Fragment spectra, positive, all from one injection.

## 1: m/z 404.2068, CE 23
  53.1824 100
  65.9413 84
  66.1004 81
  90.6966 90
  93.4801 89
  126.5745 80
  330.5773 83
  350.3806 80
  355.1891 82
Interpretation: Best ion formula, uncertain: C22H30NO6+. This scan alone may not settle the call. Some main peaks are unassigned, so the spectrum may be mixed. tR 692 s.

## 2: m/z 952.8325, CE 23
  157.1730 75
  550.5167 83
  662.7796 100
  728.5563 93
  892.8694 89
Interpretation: Best ion formula, uncertain: C61H110NO6+. Some main peaks are unassigned, so the spectrum may be mixed. tR 693 s.

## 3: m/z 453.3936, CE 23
  81.0699 6 <C6H9+>
  95.0856 5 <C7H11+>
  109.1012 5 <C8H13+>
  127.1119 4 <C8H15O+>
  155.1422 6 <C10H19O+>
  304.9948 3
  453.3932 100 <C28H53O4+ (precursor)>
Interpretation: Best ion formula, uncertain: C28H53O4+. (p = 0.89) The spectrum may be mixed. tR 693 s.

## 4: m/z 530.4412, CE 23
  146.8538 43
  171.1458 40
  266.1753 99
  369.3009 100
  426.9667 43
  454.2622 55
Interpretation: Best ion formula, uncertain: C30H60NO6+. This scan alone may not settle the call. tR 694 s.

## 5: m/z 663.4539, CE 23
  380.3523 12
  381.3563 8
  495.2651 25 <C30H40O4P+>
  551.3284 87 <C34H48O4P+>
  552.3310 6
  607.3911 100 <C38H56O4P+>
  663.4536 41 <C42H64O4P+ (precursor)>
Interpretation: [M+H]+ of C42H63O4P, probably Tris(2,4-di-tert-butylphenyl)phosphate, CC(C)(C)c1ccc(OP(=O)(Oc2ccc(C(C)(C)C)cc2C(C)(C)C)Oc2ccc(C(C)(C)C)cc2C(C)(C)C)c(C(C)(C)C)c1. (p = 0.78). tR 694 s.
Chance of each structure for C42H63O4P [M+H]+: Tris(2,4-di-tert-butylphenyl)phosphate, CC(C)(C)c1ccc(OP(=O)(Oc2ccc(C(C)(C)C)cc2C(C)(C)C)Oc2ccc(C(C)(C)C)cc2C(C)(C)C)c(C(C)(C)C)c1 (0.78); something else (0.22)

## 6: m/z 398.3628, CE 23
  57.0699 22 <C4H9+>
  78.1030 7
  81.0699 17 <C6H9+>
  92.1171 8
  116.1070 51 <C6H14NO+>
  127.1116 32 <C8H15O+>
  128.1151 9
  134.1176 86 <C6H16NO2+>
  139.8147 8
  155.1432 15 <C10H19O+>
  216.8299 7
  320.1405 9
  323.2939 14 <C21H39O2+>
  342.6819 7
  380.3522 80 <C24H46NO2+>
  398.3632 100 <C24H48NO3+ (precursor)>
Interpretation: A weak lead: FA 18:1 amide of diisopropanolamine, C24H47NO3, [M+H]+. (p = 0.59) The spectrum may be mixed. tR 695 s.

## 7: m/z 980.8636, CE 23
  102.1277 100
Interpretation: Best ion formula, uncertain: C63H114NO6+. (p = 0.57). tR 695 s.

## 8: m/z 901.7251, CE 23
  106.8858 1
  107.9666 1
  161.9899 1
  183.2104 1 <C13H27+>
  267.0076 1
  273.0920 1
  345.0670 1
  474.3560 1
  537.8744 1
  595.8299 1
  599.5037 1 <C39H67O4+>
  601.5180 1
  602.5214 1
  621.4837 6 <C39H66NaO4+>
  703.1406 1
  901.7253 100 <C57H98NaO6+ (precursor)>
Interpretation: Best ion formula, uncertain: C57H98NaO6+. tR 696 s.

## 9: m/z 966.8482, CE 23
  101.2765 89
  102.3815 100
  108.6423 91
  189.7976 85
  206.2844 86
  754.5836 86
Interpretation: Best ion formula, uncertain: C62H112NO6+. This scan alone may not settle the call. Some main peaks are unassigned, so the spectrum may be mixed. tR 696 s.

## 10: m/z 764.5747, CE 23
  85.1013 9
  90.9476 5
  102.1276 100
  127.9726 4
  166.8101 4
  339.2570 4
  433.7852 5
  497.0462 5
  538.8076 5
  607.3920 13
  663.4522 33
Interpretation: Unassigned. tR 697 s.

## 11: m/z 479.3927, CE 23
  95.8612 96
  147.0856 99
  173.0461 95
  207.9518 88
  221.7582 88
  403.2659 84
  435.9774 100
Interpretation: Best ion formula, uncertain: C29H52NO4+. The selected precursor is its M+1 isotope peak. The spectrum may be mixed. tR 697 s.

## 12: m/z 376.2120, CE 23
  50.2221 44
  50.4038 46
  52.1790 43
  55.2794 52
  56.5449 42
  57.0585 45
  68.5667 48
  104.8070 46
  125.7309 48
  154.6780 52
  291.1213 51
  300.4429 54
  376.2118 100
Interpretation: Best ion formula, uncertain: C21H30NO5+. This scan alone may not settle the call. Some main peaks are unassigned, so the spectrum may be mixed. tR 698 s.

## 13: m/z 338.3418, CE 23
  57.0699 2 <C4H9+>
  83.0854 2 <C6H11+>
  90.9900 1
  95.0853 1 <C7H11+>
  97.1011 2 <C7H13+>
  106.0816 1
  114.0907 2 <C6H12NO+>
  125.1327 2 <C9H17+>
  149.1327 2 <C11H17+>
  153.1273 1 <C10H17O+>
  157.9543 1
  198.1844 1 <C12H24NO+>
  202.0655 3
  212.2015 1 <C13H26NO+>
  226.2173 2 <C14H28NO+>
  288.0973 1
  303.3049 9 <C22H39+>
  307.0943 2
  321.3152 14 <C22H41O+>
  338.3419 100 <C22H44NO+ (precursor)>
Interpretation: Probably FA 22:1 amide, C22H43NO, as [M+H]+. (p = 0.72). tR 698 s.

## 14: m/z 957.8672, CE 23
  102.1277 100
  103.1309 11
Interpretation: The ion is C61H114NO6+. The selected precursor is its M+1 isotope peak. (p = 0.94). tR 699 s.

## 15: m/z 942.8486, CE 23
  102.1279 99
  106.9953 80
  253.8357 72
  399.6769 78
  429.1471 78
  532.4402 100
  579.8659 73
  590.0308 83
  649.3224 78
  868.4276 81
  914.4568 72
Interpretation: Best ion formula, uncertain: C60H112NO6+. Some main peaks are unassigned, so the spectrum may be mixed. tR 700 s.

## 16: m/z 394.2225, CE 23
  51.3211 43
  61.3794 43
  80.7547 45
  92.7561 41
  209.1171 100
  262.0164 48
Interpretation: Best ion formula, uncertain: C21H32NO6+. This ion alone may not settle the call. tR 700 s.

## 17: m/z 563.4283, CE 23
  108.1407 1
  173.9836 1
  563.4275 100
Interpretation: The ion is C32H60NaO6+. This ion alone may not settle the call. tR 700 s.

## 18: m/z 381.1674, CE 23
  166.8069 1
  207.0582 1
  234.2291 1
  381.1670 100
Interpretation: Best ion formula, uncertain: C21H26NaO5+. This ion alone may not settle the call. tR 700 s.

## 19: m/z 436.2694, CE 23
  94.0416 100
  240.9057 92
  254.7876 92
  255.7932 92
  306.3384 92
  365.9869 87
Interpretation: Best ion formula, uncertain: C24H38NO6+. Some main peaks are unassigned, so the spectrum may be mixed. tR 702 s.

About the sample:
Source: Homo sapiens
Instrument: Thermo Orbitrap Exploris 240
Time: 48 hours post infection
Treatment: HCMV infection (TB40/E-GFP)
Material: cultured fibroblast cells
Strain: HFF-hTERT fibroblasts
Sample: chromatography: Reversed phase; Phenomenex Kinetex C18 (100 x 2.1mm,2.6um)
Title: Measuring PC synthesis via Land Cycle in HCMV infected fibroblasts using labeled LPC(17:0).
